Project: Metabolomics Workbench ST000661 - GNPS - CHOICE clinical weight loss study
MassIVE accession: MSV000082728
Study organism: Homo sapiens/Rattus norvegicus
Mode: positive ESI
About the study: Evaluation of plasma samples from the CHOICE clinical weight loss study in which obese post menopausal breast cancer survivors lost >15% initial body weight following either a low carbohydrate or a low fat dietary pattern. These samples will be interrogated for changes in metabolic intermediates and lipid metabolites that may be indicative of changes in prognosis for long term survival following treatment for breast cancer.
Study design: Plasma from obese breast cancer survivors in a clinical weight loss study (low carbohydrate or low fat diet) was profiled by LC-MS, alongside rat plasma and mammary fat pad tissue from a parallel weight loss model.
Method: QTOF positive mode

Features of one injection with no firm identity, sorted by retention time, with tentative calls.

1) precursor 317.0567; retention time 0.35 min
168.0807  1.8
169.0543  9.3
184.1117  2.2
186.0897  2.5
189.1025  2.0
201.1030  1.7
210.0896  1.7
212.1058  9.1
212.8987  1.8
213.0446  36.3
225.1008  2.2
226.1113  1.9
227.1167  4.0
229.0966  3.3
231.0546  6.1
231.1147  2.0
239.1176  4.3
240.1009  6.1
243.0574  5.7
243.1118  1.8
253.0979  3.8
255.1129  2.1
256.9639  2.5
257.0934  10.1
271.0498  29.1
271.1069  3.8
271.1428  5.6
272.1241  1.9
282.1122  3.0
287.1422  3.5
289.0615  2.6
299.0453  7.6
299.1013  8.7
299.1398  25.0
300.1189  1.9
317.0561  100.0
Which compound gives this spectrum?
Reads as metal adduct ion. Estimated probability 0.65.

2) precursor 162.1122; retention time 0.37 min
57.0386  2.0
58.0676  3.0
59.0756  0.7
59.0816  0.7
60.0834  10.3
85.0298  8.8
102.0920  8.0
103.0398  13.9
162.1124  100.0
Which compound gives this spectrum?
Ion formula C7H16NO3+; adduct and structure open. This scan alone may not settle the call.

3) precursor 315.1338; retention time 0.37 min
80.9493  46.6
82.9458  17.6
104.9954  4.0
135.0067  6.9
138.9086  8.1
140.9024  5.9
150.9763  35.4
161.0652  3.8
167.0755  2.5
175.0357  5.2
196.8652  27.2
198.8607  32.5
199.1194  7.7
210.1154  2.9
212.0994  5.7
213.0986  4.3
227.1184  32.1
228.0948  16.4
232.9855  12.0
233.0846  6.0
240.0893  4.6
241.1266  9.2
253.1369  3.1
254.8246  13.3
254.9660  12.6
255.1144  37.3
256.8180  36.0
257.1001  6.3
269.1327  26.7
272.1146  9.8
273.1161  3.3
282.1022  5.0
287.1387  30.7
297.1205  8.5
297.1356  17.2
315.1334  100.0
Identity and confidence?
Ion formula C17H19N2O4+; adduct and structure open. This scan alone may not settle the call.

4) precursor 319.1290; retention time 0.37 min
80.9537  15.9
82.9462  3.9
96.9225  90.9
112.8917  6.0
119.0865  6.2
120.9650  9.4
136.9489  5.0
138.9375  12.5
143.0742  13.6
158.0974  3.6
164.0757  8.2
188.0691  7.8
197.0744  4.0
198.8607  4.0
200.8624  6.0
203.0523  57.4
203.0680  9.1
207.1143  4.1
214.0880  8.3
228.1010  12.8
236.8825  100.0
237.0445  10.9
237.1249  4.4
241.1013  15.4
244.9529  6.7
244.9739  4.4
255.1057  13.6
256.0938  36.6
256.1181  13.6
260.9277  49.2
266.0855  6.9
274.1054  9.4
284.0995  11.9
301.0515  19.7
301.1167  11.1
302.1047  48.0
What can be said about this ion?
Ion formula C16H19N2O5+; adduct and structure open. This scan alone may not settle the call. Much of the strong signal is not assigned to this ion.

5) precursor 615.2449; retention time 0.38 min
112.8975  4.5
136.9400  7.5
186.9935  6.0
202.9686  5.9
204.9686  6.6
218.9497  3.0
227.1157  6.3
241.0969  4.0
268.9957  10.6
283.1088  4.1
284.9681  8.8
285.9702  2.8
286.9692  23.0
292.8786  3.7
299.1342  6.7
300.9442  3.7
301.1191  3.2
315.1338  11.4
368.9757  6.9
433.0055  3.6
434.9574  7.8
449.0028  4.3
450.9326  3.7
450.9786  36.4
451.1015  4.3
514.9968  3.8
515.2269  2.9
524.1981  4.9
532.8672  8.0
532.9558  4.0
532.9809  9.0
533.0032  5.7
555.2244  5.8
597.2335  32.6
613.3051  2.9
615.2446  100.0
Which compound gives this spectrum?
Likely formula C33H34N4O8 ([M+H]+, ion C33H35N4O8+).

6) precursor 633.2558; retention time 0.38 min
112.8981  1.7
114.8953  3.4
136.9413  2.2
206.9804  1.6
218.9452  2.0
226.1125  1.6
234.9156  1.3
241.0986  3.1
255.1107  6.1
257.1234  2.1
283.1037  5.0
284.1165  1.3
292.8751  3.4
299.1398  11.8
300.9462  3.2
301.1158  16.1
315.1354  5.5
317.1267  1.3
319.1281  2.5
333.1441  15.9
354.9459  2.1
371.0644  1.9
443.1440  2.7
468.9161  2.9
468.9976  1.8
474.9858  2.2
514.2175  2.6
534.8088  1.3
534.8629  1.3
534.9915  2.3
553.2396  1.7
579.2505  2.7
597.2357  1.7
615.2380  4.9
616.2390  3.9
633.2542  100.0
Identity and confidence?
Likely formula C33H36N4O9 ([M+H]+, ion C33H37N4O9+). Likely class: Tetrapyrroles and derivatives. Estimated probability 0.84.
Annotated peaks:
241.0986: C14H13N2O2+
255.1107: C12H17NO5+•
299.1398: C17H19N2O3+
315.1354: C17H19N2O4+
319.1281: C16H19N2O5+
333.1441: C17H21N2O5+
443.1440: C22H23N2O8+
514.2175: C26H32N3O8+
553.2396: C29H35N3O8+•
597.2357: C33H33N4O7+ loss of 2 H2O
633.2542: C33H37N4O9+ precursor

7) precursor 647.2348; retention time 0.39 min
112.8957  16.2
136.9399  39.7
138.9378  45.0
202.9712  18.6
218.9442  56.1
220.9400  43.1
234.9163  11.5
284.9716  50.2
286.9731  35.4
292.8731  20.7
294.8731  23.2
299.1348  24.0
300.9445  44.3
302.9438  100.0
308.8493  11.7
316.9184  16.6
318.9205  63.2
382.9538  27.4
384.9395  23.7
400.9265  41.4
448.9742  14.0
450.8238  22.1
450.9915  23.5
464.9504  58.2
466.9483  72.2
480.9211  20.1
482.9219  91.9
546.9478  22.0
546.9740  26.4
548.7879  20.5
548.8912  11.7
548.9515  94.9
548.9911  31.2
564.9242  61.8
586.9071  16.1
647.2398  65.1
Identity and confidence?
Best ion formula, uncertain: C30H40NaO14+. This scan alone may not settle the call. Much of the strong signal is not assigned to this ion.

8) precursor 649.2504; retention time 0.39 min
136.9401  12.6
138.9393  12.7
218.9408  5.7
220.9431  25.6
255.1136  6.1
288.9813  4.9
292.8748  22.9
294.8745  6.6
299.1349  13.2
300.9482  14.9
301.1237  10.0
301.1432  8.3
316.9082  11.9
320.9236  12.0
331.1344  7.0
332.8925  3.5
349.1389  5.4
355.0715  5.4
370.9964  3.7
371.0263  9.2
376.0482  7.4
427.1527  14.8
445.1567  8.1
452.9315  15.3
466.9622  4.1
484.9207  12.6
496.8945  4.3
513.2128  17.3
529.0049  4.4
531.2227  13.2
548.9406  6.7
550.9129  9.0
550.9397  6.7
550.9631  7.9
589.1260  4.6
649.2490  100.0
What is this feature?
Ion formula C33H37N4O10+; adduct and structure open. This scan alone may not settle the call.

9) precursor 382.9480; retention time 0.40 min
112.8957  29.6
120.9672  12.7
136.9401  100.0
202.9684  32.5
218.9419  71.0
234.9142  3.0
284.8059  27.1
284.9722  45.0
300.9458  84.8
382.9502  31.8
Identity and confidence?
Reads as inorganic or metal-containing ion. Estimated probability 0.80.

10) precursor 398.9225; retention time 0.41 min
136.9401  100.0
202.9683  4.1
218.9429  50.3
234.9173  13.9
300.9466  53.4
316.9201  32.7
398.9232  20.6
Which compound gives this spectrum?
Reads as inorganic or metal-containing ion. Estimated probability 0.80.

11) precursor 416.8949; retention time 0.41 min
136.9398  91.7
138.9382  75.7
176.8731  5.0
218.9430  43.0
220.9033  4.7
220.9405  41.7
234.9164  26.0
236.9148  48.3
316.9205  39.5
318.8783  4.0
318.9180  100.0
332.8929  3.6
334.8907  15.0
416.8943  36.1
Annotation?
Reads as inorganic or metal-containing ion. Estimated probability 0.80.

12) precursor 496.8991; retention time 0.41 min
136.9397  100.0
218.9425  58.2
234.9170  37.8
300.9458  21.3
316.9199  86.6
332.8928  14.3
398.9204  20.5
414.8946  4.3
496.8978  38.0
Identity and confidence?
Reads as inorganic or metal-containing ion. Estimated probability 0.80.

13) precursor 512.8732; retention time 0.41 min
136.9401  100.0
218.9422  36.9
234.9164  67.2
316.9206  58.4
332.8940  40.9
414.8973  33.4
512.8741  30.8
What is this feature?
Reads as inorganic or metal-containing ion. Estimated probability 0.80.

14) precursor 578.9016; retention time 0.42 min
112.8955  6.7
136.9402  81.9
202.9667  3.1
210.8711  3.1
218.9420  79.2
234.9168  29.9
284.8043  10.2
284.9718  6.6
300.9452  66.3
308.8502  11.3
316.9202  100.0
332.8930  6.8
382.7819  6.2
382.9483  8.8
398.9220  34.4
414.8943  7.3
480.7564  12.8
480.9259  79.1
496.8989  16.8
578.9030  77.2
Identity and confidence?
Reads as inorganic or metal-containing ion. Estimated probability 0.80.

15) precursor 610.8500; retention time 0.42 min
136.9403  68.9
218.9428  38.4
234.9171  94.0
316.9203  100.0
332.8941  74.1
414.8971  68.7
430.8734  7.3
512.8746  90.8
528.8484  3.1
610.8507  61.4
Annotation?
Reads as inorganic or metal-containing ion. Estimated probability 0.80.

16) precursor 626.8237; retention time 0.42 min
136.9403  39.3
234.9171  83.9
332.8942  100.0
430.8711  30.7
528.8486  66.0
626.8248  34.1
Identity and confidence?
Reads as inorganic or metal-containing ion. Estimated probability 0.80.
